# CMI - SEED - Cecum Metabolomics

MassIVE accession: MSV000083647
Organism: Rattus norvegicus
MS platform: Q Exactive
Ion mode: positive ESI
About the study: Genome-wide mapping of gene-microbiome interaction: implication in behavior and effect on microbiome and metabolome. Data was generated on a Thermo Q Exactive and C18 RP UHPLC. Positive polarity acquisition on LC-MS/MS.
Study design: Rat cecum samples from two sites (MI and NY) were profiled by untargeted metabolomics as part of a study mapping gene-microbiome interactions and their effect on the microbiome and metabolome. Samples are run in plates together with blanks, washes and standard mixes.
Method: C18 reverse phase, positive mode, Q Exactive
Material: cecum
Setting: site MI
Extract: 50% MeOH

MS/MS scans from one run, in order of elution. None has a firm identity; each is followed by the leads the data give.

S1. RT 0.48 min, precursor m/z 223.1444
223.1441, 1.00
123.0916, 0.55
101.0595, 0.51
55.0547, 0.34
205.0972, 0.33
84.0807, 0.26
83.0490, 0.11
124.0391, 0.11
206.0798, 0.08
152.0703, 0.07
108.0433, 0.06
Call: Ion formula probably C12H19N2O2+.
Peaks: 223.1441 = C12H19N2O2+ precursor; 152.0703 = C8H10NO2+ loss of C4H9N; 124.0391 = C6H6NO2+ loss of C6H13N; 123.0916 = C7H11N2+; 101.0595 = C5H9O2+; 84.0807 = C5H10N+; 83.0490 = C5H7O+; 55.0547 = C4H7+

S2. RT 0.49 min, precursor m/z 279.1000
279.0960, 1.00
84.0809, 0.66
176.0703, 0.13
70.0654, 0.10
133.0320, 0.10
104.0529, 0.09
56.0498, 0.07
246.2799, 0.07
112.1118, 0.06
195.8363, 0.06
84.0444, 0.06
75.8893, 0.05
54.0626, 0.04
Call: Tentative formulas, best first: C10H19N2O5S+ 0.29; C13H16ClN4O+ 0.15. Low-mass fragments fit 112.1118 C7H14N+, 84.0809 C5H10N+, 84.0444 C4H6NO+, 70.0654 C4H8N+, 56.0498 C3H6N+. Possible markers: 84.0809 (lysine or pipecolate immonium), 70.0654 (proline immonium).

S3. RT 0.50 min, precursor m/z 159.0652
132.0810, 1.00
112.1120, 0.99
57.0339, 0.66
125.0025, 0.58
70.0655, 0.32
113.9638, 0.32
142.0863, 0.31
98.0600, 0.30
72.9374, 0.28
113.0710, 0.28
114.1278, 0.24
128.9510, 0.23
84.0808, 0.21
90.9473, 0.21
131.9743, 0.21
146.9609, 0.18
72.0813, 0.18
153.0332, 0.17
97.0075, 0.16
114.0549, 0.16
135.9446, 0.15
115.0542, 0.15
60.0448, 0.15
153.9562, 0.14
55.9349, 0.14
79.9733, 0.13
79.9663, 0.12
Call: Low-mass fragments fit 114.0549 C5H8NO2+, 113.0710 C5H9N2O+, 98.0600 C5H8NO+, 57.0339 C3H5O+.
